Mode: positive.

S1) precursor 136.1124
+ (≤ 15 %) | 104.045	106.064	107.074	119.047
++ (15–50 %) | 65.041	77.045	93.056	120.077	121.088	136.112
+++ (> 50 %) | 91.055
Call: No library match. Formula: undetermined. Losses from the precursor: C2H7N to 91.055. Low-mass fragments fit 91.055 C7H7+. Often a marker: 91.055 (benzyl or tropylium); isomers are possible. It comes off at 372 s.

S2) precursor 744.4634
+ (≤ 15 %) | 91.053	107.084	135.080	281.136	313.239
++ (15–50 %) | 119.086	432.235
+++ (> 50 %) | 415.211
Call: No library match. Tentative formulas, best first: C40H67NNaO10+ (score 0.18, explains 97%). Low-mass fragments fit 119.086 C9H11+. It comes off at 363 s.

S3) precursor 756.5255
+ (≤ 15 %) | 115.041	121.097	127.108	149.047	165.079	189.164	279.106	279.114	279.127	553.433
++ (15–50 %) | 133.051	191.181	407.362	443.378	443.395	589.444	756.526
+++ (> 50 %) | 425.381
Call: Ion formula probably C41H74NO11+. Confidence 0.83. It comes off at 401 s.
Annotated peaks: 756.526: C41H74NO11+ (precursor); 589.444: C36H61O6+; 553.433: C29H61O9+; 425.381: C30H49O+; 191.181: C14H23+; 189.164: C14H21+; 133.051: C5H9O4+

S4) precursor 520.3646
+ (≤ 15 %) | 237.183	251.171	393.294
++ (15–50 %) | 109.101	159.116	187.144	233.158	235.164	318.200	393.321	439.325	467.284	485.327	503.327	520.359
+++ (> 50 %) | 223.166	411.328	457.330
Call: Ion formula probably C30H50NO6+. Confidence 0.61. It comes off at 413 s.
Annotated peaks: 520.359: C30H50NO6+ (precursor); 485.327: C30H45O5+ (H2O + NH3 lost); 457.330: C29H45O4+ (CH5NO2 lost); 439.325: C29H43O3+ (CH7NO3 lost); 411.328: C28H43O2+; 393.321: C21H45O6+; 237.183: C15H25O2+; 159.116: C12H15+; 109.101: C8H13+

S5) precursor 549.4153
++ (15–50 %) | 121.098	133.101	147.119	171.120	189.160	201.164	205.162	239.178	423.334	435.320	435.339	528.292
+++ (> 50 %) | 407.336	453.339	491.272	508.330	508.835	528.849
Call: Ion formula probably C33H57O6+. A better scan would help confirm this. Some main peaks are unassigned, so the spectrum may be mixed. It comes off at 378 s.

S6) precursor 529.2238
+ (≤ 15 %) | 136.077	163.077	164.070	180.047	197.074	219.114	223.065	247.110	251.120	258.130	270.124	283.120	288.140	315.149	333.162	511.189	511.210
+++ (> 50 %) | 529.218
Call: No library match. Formula: undetermined. It comes off at 383 s.

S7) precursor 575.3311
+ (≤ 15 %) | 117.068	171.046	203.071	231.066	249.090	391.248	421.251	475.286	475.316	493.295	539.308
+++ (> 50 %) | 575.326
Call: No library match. Tentative formulas, best first: C27H53NaO9P+ (score 0.16, explains 100%). Losses from the precursor: 2 H2O to 539.308. It comes off at 365 s.

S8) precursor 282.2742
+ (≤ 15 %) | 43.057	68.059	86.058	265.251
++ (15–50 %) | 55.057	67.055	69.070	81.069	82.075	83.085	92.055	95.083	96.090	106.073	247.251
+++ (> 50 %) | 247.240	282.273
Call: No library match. Formula: undetermined. Low-mass fragments fit 69.070 C5H9+, 67.055 C5H7+. It comes off at 399 s.

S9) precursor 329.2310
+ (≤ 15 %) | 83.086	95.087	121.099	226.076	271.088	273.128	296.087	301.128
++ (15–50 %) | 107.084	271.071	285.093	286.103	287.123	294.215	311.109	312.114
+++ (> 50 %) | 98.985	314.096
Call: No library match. Formula: undetermined. Low-mass fragments fit 95.087 C7H11+, 83.086 C6H11+. It comes off at 382 s.

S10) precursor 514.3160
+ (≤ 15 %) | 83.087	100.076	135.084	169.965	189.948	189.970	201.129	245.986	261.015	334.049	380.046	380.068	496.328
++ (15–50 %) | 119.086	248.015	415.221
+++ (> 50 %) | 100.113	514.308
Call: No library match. Formula: undetermined. Low-mass fragments fit 119.086 C9H11+, 100.113 C6H14N+, 83.087 C6H11+. It comes off at 359 s.

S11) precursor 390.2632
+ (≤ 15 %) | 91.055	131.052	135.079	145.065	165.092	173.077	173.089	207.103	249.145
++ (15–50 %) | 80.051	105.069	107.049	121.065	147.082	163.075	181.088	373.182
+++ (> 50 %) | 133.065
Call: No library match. Formula: undetermined. Low-mass fragments fit 91.055 C7H7+, 80.051 C5H6N+. It comes off at 414 s.

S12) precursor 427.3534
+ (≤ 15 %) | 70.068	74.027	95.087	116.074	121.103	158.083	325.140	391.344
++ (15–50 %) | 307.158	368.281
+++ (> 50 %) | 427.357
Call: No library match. Formula: undetermined. Losses from the precursor: C3H9N to 368.281. Low-mass fragments fit 95.087 C7H11+. It comes off at 378 s.

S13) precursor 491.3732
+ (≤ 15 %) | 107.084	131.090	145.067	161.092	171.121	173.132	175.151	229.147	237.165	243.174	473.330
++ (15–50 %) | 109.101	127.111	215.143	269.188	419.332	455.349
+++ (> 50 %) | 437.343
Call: Ion C30H51O5+, likely [M+H]+ of C30H50O5; structure open. Confidence 0.84. It comes off at 365 s.
Annotated peaks: 437.343: C30H45O2+ (3 H2O lost); 419.332: C30H43O+ (H8O4 lost); 243.174: C17H23O+; 237.165: C18H21+; 215.143: C15H19O+; 173.132: C13H17+; 127.111: C8H15O+; 109.101: C8H13+; 107.084: C8H11+

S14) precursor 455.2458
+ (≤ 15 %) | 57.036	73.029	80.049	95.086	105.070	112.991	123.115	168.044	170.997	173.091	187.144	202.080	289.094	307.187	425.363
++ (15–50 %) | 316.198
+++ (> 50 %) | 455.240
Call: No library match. Formula: undetermined. Low-mass fragments fit 105.070 C8H9+, 73.029 C3H5O2+. It comes off at 374 s.

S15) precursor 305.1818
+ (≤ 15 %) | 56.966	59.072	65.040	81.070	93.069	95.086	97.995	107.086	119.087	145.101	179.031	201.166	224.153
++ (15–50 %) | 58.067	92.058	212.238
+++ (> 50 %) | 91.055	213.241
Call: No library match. Formula: undetermined. Low-mass fragments fit 119.087 C9H11+, 91.055 C7H7+. Often a marker: 91.055 (benzyl or tropylium); isomers are possible. It comes off at 377 s.

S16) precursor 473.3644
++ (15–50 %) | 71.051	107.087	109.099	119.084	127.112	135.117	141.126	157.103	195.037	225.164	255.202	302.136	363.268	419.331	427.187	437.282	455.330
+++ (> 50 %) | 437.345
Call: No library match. Formula: undetermined. Losses from the precursor: 2 H2O to 437.345, 3 H2O to 419.331. Low-mass fragments fit 135.117 C10H15+, 107.087 C8H11+. It comes off at 364 s.

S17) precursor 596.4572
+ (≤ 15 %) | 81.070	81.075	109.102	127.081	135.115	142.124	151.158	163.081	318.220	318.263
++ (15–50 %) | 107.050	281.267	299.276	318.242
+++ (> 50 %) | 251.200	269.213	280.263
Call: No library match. Formula: undetermined. Low-mass fragments fit 142.124 C8H16NO+, 107.050 C7H7O+. It comes off at 403 s.

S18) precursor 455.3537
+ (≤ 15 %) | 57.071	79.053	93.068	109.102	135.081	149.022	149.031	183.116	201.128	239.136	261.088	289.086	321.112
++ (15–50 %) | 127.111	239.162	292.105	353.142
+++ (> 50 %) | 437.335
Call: Ion formula probably C30H47O3+. Another ion of the same compound would help confirm this. Some main peaks are unassigned, so the spectrum may be mixed. It comes off at 365 s.

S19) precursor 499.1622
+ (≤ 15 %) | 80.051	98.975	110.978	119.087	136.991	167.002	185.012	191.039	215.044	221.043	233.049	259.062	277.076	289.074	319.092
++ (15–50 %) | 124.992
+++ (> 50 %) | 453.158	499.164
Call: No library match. Formula: undetermined. Losses from the precursor: CH2O2 to 453.158. Low-mass fragments fit 119.087 C9H11+, 80.051 C5H6N+. It comes off at 359 s.

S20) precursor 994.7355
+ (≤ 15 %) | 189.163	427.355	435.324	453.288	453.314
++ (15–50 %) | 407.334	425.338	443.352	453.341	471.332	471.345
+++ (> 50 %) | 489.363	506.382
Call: Likely euscaphic acid, CC1CCC2(C(=O)O)CCC3(C)C(=CCC4C5(C)CC(O)C(O)C(C)(C)C5CCC43C)C2C1(C)O or a close isomer (C30H48O5, [2M+NH4]+). Likely class: Prenol lipids. Another ion of the same compound would help confirm this. Confidence 0.71. It comes off at 379 s.
Annotated peaks: 471.345: C30H47O4+; 471.332: C26H47O7+; 453.314: C33H41O+; 443.352: C29H47O3+; 427.355: C29H47O2+; 189.163: C14H21+

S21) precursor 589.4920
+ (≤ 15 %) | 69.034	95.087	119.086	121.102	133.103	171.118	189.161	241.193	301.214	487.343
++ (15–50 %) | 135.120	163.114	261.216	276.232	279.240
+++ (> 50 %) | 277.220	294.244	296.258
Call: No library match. Formula: undetermined. Low-mass fragments fit 133.103 C10H13+, 121.102 C9H13+, 119.086 C9H11+, 95.087 C7H11+. It comes off at 397 s.

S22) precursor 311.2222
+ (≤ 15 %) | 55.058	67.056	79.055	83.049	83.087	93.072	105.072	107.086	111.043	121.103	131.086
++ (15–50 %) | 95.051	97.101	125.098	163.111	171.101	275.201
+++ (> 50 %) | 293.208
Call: Composition C18H31O4+; not identified further. It comes off at 414 s.

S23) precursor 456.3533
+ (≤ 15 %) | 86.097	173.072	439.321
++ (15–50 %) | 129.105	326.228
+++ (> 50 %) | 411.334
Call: Ion formula probably C23H46N5O4+. Confidence 0.57. It comes off at 393 s.
Candidates for C23H42N4O4 [M+NH4]+, with the chance of each: Halolitoralin C, CCC(C)C1NC(=O)C(CC(C)C)NC(=O)C(C(C)CC)NC(=O)C(C(C)C)NC1=O, p=27%; Halolitoralin B, CCC(C)C1NC(=O)C(CC(C)C)NC(=O)C(C(C)C)NC(=O)C(CC(C)C)NC1=O, p=4%; not listed, p=69%
Annotated peaks: 411.334: C22H43N4O3+ (CH3NO lost); 173.072: C10H9N2O+; 86.097: C5H12N+

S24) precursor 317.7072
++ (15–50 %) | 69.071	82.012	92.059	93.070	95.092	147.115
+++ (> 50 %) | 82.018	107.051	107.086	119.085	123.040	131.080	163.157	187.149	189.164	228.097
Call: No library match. Formula: undetermined. Low-mass fragments fit 107.086 C8H11+, 69.071 C5H9+. It comes off at 380 s.

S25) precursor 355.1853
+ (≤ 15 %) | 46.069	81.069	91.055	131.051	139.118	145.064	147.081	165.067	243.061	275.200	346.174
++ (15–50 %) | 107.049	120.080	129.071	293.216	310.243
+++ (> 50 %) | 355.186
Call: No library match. Formula: undetermined. Low-mass fragments fit 129.071 C10H9+, 91.055 C7H7+. It comes off at 369 s.

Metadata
Source given for the study: unidentified soil organisms
Acquired on: TripleTOF 5600
This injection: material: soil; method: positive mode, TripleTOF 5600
Data set: Nitrogen deposition soil samples
Tags: untargeted soil metabolomics
Accession: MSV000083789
